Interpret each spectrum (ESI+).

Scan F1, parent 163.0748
74.8920 7
105.0354 6
108.9521 4
115.0539 6 C9H7+ loss of CH4O2
117.0689 100 C9H9+ loss of CH2O2
118.0724 4
121.0877 5
139.9814 5
144.9567 3
145.0647 43 C10H9O+ loss of H2O
146.0746 8
151.0185 3
155.0656 6
163.0748 24 C10H11O2+ (precursor)
Assignment: Ion C10H11O2+, likely [M+H]+ of C10H10O2; structure open. A better scan would help confirm this. Retention time: 0.9 min.

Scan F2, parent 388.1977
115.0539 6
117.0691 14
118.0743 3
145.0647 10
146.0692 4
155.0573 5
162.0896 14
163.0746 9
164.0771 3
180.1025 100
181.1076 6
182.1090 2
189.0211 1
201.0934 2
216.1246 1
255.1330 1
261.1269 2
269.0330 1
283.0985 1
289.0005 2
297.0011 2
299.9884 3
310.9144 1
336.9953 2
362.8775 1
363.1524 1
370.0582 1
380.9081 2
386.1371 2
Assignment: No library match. Formula: undetermined. By mass alone: 117.0691 C9H9+, 115.0539 C9H7+. Retention time: 0.9 min.

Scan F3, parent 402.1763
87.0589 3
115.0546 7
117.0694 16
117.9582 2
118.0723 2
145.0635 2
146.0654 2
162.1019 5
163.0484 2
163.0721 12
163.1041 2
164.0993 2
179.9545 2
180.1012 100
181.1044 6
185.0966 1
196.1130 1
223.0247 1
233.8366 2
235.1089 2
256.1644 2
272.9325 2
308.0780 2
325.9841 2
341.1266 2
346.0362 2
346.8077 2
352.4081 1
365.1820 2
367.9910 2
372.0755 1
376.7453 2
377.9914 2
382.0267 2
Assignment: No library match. Formula: undetermined. By mass alone: 162.1019 C9H12N3+, 117.0694 C9H9+, 115.0546 C9H7+. Retention time: 0.9 min.

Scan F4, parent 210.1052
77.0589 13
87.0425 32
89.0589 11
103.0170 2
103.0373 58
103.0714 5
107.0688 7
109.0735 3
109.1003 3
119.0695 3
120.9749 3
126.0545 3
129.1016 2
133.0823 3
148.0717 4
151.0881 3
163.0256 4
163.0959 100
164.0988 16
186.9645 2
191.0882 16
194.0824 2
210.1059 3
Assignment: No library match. Formula: undetermined. Retention time: 1.0 min.

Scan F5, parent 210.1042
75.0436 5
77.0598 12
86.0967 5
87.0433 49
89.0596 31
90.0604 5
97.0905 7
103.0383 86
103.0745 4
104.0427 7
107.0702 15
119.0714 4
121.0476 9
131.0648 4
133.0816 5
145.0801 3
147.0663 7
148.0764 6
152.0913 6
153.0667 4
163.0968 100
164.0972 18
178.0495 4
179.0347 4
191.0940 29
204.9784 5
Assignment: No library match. Formula: undetermined. Retention time: 1.0 min.

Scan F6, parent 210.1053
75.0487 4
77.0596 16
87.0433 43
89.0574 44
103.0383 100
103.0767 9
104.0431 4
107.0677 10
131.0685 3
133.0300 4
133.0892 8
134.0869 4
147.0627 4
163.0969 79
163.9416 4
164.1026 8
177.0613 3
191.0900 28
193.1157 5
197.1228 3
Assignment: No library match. Formula: undetermined. Retention time: 1.0 min.

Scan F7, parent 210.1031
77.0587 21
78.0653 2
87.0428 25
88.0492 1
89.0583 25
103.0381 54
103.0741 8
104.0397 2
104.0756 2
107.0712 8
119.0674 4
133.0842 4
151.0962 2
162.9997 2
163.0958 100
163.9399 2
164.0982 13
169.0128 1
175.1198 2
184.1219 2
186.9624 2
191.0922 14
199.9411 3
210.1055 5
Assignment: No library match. Formula: undetermined. Retention time: 1.0 min.

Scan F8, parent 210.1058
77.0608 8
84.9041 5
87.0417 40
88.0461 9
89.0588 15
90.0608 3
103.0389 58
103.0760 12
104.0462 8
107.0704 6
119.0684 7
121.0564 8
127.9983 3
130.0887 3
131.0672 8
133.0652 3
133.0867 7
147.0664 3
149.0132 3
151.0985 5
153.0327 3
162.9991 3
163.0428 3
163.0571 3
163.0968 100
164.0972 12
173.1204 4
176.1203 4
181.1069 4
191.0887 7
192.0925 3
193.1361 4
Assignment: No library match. Formula: undetermined. Retention time: 1.0 min.

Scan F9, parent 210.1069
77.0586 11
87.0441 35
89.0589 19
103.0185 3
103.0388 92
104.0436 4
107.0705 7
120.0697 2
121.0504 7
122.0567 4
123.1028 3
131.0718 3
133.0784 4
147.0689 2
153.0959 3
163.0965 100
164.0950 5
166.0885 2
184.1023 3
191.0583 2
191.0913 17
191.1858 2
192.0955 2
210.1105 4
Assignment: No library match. Formula: undetermined. By mass alone: 107.0705 C4H11O3+, 103.0388 C4H7O3+, 77.0586 C3H9O2+. Retention time: 1.1 min.

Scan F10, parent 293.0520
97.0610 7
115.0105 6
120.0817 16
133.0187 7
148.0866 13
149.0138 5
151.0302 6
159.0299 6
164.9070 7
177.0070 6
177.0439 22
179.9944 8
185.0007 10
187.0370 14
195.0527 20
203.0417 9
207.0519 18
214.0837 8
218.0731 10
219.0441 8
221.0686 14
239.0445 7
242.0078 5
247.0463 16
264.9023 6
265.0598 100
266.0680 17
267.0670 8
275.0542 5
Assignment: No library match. Formula: undetermined. Precursor loses CH2O2 to 247.0463, C3H2O3 to 207.0519. Retention time: 1.1 min.

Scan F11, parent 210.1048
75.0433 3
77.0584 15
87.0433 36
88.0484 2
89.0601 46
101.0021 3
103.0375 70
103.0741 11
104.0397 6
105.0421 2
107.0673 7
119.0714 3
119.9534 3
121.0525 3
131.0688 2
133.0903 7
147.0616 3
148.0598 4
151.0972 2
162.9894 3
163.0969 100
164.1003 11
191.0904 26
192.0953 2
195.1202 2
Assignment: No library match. Formula: undetermined. Retention time: 1.1 min.

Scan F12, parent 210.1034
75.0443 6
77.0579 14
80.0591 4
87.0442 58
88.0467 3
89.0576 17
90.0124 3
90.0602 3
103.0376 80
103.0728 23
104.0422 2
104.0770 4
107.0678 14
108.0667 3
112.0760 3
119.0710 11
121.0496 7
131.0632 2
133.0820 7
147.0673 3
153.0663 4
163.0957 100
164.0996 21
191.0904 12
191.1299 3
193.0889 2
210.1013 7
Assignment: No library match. Formula: undetermined. Retention time: 1.1 min.

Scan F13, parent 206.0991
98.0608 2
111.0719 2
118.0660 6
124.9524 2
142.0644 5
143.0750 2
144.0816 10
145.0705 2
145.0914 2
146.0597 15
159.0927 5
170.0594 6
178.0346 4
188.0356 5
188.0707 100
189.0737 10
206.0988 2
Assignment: Best ion formula, uncertain: C11H13N2O2+. What was isolated is the M+1 isotope of that ion. Retention time: 1.6 min.

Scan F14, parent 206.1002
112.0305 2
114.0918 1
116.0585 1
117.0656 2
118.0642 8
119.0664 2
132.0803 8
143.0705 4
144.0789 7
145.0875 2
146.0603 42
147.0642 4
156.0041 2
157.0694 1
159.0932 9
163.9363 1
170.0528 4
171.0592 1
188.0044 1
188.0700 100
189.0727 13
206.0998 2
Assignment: Likely Tryptophan, NC(Cc1c[nH]c2ccccc12)C(=O)O (C11H12N2O2, [M+H]+). Class: Indoles and derivatives. What was isolated is the M+1 isotope of that ion. Retention time: 1.7 min.

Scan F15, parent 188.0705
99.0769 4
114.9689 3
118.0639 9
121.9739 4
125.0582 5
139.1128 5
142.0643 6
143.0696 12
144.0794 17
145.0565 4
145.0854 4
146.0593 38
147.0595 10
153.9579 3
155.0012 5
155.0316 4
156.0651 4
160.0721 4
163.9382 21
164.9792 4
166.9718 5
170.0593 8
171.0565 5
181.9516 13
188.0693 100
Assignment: Ion formula C11H10NO2+; adduct and structure open. Retention time: 1.8 min.

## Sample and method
Organism: Homo sapiens
Instrument: maXis impact HD
Material: stool (fecal swab)
Extract: 90% ethanol-water
Method: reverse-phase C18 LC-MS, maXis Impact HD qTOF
Project: American Gut Phase 1 - Metabolomics
Tags: human, stool, fecal, metabolome
MassIVE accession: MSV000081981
